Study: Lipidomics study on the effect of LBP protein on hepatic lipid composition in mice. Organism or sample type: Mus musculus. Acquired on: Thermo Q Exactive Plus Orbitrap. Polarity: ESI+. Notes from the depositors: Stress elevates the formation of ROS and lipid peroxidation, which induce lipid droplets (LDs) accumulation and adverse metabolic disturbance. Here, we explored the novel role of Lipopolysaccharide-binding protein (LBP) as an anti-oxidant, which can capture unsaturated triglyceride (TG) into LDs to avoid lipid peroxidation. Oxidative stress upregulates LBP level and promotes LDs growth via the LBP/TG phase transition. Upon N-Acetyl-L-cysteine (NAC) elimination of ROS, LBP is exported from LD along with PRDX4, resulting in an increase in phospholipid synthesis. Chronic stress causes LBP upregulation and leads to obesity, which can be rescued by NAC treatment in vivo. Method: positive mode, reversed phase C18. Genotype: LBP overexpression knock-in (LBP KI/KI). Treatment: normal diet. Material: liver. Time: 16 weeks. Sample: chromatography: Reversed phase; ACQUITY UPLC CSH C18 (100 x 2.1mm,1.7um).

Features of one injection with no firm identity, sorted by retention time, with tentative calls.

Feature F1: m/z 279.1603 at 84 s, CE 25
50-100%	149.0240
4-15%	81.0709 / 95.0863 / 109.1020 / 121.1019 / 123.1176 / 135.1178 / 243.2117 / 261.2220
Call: Ion C16H23O4+, likely [M+H]+ of C16H22O4; structure open. Likely class: Benzene and substituted derivatives. Estimated probability 0.95. The spectrum may be mixed.
Annotated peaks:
- 81.0709 C6H9+ (loss of C10H14O4)
- 95.0863 C7H11+ (loss of C9H12O4)
- 109.1020 C8H13+ (loss of C8H10O4)
- 121.1019 C9H13+ (loss of C7H10O4)
- 123.1176 C9H15+ (loss of C7H8O4)
- 135.1178 C10H15+ (loss of C6H8O4)
- 149.0240 C8H5O3+ (loss of C8H18O)
Possible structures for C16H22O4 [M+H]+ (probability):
- Dibutyl phthalate, CCCCOC(=O)c1ccccc1C(=O)OCCCC 0.30
- Diisobutyl phthalate, CC(C)COC(=O)c1ccccc1C(=O)OCC(C)C 0.06
- other 0.64

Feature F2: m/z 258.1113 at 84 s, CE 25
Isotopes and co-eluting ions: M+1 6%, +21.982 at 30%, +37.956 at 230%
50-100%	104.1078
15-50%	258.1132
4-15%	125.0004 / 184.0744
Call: Formula candidates: C8H21NO6P+, score 0.83. Assuming C8H21NO6P+: peaks explained: 184.0744 C5H15NO4P+, 125.0004 C2H6O4P+, 104.1078 C5H14NO+. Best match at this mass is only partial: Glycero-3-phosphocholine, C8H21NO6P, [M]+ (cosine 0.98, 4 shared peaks).

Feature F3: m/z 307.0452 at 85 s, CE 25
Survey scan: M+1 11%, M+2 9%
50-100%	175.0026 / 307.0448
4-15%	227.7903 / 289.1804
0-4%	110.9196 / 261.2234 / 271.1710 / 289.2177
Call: Neutral losses: C5H8O4 to 175.0026. Formula candidates: C8H12N4O7P+, score 0.19. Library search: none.

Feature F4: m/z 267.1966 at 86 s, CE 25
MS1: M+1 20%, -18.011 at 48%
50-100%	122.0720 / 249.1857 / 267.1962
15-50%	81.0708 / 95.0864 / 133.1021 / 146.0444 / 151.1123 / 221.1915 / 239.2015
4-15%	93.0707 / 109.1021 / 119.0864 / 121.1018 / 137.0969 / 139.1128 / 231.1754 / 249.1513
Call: Ion formula C16H27O3+; adduct and structure open. Estimated probability 1.00.
Annotated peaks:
- 81.0708 C6H9+ (loss of C10H18O3)
- 93.0707 C7H9+ (loss of C9H18O3)
- 95.0864 C7H11+ (loss of C9H16O3)
- 109.1021 C8H13+ (loss of C8H14O3)
- 119.0864 C9H11+ (loss of C7H16O3)
- 121.1018 C9H13+ (loss of C7H14O3)
- 133.1021 C10H13+ (loss of C6H14O3)
- 137.0969 C9H13O+ (loss of C7H14O2)
- 139.1128 C9H15O+ (loss of C7H12O2)
- 151.1123 C10H15O+ (loss of C6H12O2)
- 221.1915 C15H25O+ (loss of CH2O2)
- 231.1754 C16H23O+ (loss of 2 H2O)
- 239.2015 C15H27O2+ (loss of CO)
- 267.1962 C16H27O3+ (precursor)

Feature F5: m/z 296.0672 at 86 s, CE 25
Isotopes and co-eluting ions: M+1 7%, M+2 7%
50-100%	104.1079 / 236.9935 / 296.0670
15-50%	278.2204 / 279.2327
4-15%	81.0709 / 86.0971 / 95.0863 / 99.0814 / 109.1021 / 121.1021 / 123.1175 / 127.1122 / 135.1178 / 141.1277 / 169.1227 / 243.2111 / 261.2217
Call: [M+K]+ of C8H20NO6P, probably Glycero-3-phosphocholine, C[N+](C)(C)CCOP(=O)([O-])OCC(O)CO. Likely class: Glycerophospholipids. This ion alone may not settle the call. Estimated probability 0.85.
Annotated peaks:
- 81.0709 C6H9+
- 86.0971 C5H12N+
- 95.0863 C7H11+
- 99.0814 C6H11O+ (loss of C2H9KNO5P)
- 104.1079 C5H14NO+ choline
- 109.1021 C8H13+ (loss of H7KNO6P)
- 127.1122 C8H15O+ (loss of H5KNO5P)
- 236.9935 C5H11KO6P+ from *CCOP(=O)([O-])OCC(O)CO
- 296.0670 C8H20KNO6P+ (precursor)

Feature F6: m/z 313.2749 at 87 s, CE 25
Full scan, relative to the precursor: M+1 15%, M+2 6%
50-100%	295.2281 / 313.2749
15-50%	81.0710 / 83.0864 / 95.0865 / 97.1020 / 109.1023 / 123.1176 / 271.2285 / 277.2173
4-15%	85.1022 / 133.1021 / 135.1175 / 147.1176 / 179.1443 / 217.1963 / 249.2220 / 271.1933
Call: Ion formula C19H37O3+; adduct and structure open. May be an in-source fragment. Estimated probability 0.99.
Annotated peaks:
- 81.0710 C6H9+
- 83.0864 C6H11+
- 85.1022 C6H13+
- 95.0865 C7H11+
- 97.1020 C7H13+
- 109.1023 C8H13+
- 123.1176 C9H15+ (loss of C10H22O3)
- 133.1021 C10H13+ (loss of C9H24O3)
- 135.1175 C10H15+ (loss of C9H22O3)
- 147.1176 C11H15+ (loss of C8H22O3)
- 217.1963 C16H25+ (loss of C3H12O3)
- 271.2285 C16H31O3+ (loss of C3H6)
- 313.2749 C19H37O3+ (precursor)

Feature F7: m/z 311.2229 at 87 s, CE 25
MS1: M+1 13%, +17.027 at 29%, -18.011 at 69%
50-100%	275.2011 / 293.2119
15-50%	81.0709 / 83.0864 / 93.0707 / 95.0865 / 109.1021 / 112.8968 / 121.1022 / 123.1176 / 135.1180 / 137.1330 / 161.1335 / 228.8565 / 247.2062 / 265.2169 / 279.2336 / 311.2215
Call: Ion formula C18H31O4+; adduct and structure open. Estimated probability 0.97.
Annotated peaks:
- 81.0709 C6H9+
- 83.0864 C6H11+
- 93.0707 C7H9+
- 95.0865 C7H11+
- 109.1021 C8H13+
- 121.1022 C9H13+ (loss of C9H18O4)
- 123.1176 C9H15+ (loss of C9H16O4)
- 135.1180 C10H15+ (loss of C8H16O4)
- 137.1330 C10H17+ (loss of C8H14O4)
- 161.1335 C12H17+ (loss of C6H14O4)
- 311.2215 C18H31O4+ (precursor)

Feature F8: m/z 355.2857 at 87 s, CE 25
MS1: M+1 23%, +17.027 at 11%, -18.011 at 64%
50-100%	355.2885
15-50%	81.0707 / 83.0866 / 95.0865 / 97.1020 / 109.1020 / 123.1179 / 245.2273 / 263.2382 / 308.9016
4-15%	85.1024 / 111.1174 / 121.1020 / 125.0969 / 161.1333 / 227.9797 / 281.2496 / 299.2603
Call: Ion formula C21H39O4+; adduct and structure open. Estimated probability 0.99.
Annotated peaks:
- 81.0707 C6H9+
- 83.0866 C6H11+
- 85.1024 C6H13+
- 95.0865 C7H11+
- 97.1020 C7H13+
- 109.1020 C8H13+
- 111.1174 C8H15+
- 121.1020 C9H13+
- 123.1179 C9H15+
- 125.0969 C8H13O+
- 161.1333 C12H17+ (loss of C9H22O4)
- 263.2382 C18H31O+ (loss of C3H8O3)
- 281.2496 C18H33O2+ (loss of C3H6O2)
- 299.2603 C18H35O3+ (loss of C3H4O)
- 355.2885 C21H39O4+ (precursor)

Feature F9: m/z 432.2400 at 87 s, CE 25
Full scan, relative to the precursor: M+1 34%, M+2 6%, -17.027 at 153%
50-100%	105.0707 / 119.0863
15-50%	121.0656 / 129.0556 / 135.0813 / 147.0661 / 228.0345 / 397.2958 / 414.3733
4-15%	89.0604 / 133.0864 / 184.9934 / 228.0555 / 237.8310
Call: Ion C24H34NO6+, likely [M+NH4]+ of C24H30O6; structure open. Estimated probability 0.82.
Annotated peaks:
- 105.0707 C8H9+
- 119.0863 C9H11+
- 121.0656 C8H9O+
- 129.0556 C6H9O3+
- 135.0813 C9H11O+
- 147.0661 C6H11O4+

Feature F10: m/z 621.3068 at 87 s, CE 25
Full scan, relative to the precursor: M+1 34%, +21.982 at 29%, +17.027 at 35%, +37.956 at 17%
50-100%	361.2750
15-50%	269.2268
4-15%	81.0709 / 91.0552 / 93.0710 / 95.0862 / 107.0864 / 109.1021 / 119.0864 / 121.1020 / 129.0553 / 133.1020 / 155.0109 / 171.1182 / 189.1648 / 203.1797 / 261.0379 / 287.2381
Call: Ion formula C29H50O12P+; adduct and structure open.

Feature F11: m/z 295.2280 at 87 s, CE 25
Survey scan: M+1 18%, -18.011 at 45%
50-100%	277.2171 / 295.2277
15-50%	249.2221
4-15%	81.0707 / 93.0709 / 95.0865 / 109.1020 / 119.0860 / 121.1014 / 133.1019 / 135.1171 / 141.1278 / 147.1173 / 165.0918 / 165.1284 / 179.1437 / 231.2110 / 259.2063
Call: Ion C18H31O3+, likely [M+H]+ of C18H30O3; structure open.

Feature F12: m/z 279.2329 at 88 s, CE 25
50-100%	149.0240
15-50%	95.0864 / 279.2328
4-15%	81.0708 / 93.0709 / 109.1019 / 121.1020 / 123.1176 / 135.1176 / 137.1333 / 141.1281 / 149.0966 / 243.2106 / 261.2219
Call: Ion formula C18H31O2+; adduct and structure open. The spectrum may be mixed.

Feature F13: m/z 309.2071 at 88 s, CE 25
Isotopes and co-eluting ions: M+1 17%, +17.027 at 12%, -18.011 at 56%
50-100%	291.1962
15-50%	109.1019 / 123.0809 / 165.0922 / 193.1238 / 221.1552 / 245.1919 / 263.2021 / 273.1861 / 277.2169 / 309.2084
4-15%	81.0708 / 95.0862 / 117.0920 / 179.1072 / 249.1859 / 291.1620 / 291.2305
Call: Ion formula C18H29O4+; adduct and structure open. Estimated probability 0.98.
Annotated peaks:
- 81.0708 C6H9+
- 95.0862 C7H11+
- 109.1019 C8H13+
- 117.0920 C6H13O2+ (loss of C12H16O2)
- 123.0809 C8H11O+ (loss of C10H18O3)
- 165.0922 C10H13O2+ (loss of C8H16O2)
- 179.1072 C11H15O2+ (loss of C7H14O2)
- 193.1238 C12H17O2+ (loss of C6H12O2)
- 221.1552 C14H21O2+ (loss of C4H8O2)
- 245.1919 C17H25O+ (loss of CH2O2 + H2O)
- 263.2021 C17H27O2+ (loss of CH2O2)
- 273.1861 C18H25O2+ (loss of 2 H2O)
- 309.2084 C18H29O4+ (precursor)

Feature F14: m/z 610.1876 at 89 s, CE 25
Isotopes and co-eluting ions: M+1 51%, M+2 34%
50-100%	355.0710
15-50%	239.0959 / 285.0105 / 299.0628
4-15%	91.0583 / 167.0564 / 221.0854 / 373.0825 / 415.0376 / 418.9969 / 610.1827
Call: Reads as siloxane background ion. Estimated probability 0.95.

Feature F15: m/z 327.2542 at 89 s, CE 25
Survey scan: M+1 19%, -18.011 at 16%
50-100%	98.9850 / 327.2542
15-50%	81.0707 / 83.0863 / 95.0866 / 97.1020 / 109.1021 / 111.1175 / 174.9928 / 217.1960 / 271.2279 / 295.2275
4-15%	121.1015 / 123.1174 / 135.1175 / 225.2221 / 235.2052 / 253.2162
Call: Ion formula C19H35O4+; adduct and structure open. A better scan would help confirm this. Estimated probability 0.95.
Annotated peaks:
- 81.0707 C6H9+
- 83.0863 C6H11+
- 95.0866 C7H11+
- 97.1020 C7H13+
- 109.1021 C8H13+
- 111.1175 C8H15+
- 121.1015 C9H13+
- 123.1174 C9H15+
- 135.1175 C10H15+ (loss of C9H20O4)
- 217.1960 C16H25+ (loss of C3H10O4)
- 327.2542 C19H35O4+ (precursor)

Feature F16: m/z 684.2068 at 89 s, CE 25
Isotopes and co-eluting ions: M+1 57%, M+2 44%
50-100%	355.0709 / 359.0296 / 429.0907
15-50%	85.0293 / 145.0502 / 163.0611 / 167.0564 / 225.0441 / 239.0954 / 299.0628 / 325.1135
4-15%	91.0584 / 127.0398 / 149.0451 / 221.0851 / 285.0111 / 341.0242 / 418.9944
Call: Reads as siloxane background ion. Estimated probability 0.95.

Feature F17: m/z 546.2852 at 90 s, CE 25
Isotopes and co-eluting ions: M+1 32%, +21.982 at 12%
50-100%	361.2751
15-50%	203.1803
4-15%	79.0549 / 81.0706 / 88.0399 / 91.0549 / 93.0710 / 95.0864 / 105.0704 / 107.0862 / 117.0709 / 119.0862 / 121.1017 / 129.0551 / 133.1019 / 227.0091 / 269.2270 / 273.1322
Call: Ion formula C26H45NO9P+; adduct and structure open.

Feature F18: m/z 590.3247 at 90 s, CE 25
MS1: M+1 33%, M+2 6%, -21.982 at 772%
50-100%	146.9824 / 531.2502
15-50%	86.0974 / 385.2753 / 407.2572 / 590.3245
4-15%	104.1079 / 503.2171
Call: Ion formula C30H50NNaO7P+; adduct and structure open. Likely class: Glycerophospholipids. Estimated probability 0.94.
Annotated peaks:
- 86.0974 C5H12N+
- 104.1079 C5H14NO+
- 146.9824 C2H5NaO4P+
- 407.2572 C18H41NaO6P+ (loss of C12H9NO)
- 590.3245 C30H50NNaO7P+ (precursor)

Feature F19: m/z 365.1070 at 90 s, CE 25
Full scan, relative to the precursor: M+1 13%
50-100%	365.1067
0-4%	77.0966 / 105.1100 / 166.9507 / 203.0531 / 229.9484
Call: Ion formula probably C12H22NaO11+.

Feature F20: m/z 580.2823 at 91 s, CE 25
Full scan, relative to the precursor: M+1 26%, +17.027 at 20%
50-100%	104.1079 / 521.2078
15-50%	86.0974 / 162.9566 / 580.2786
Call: Ion formula probably C28H48KNO7P+. Estimated probability 0.74.
Annotated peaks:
- 86.0974 C5H12N+
- 104.1079 C5H14NO+
- 162.9566 C2H5KO4P+
- 580.2786 C28H48KNO7P+ (precursor)

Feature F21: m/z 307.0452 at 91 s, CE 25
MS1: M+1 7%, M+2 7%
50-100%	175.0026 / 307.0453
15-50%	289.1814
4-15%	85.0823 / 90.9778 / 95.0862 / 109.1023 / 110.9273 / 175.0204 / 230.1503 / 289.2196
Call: Neutral losses: C5H8O4 to 175.0026. Low-mass fragments fit 95.0862 C7H11+. No confident formula. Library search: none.

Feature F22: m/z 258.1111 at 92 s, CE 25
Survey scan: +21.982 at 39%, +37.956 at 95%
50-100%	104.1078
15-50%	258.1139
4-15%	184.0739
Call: Low-mass fragments fit 104.1078 C5H14NO+. Formula candidates: C8H21NO6P+, score 0.37; C10H21KNO4+, score 0.11. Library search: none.

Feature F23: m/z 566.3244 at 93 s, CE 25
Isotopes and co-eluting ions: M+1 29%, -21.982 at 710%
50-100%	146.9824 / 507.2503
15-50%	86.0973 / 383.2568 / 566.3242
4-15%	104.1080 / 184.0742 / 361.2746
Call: Ion formula C28H50NNaO7P+; adduct and structure open.

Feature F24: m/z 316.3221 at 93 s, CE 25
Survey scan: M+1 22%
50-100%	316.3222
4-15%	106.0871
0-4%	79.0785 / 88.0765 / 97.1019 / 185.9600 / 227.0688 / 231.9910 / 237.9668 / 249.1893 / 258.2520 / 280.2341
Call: Ion formula C19H42NO2+; adduct and structure open. A better scan would help confirm this. Estimated probability 0.90.
Annotated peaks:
- 97.1019 C7H13+
- 316.3222 C19H42NO2+ (precursor)

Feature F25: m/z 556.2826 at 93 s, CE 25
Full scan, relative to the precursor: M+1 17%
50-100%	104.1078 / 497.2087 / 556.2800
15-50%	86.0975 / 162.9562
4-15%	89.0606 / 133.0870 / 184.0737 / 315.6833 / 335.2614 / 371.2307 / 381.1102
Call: Low-mass fragments fit 133.0870 C6H13O3+, 104.1078 C5H14NO+, 89.0606 C4H9O2+, 86.0975 C5H12N+. No confident formula. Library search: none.
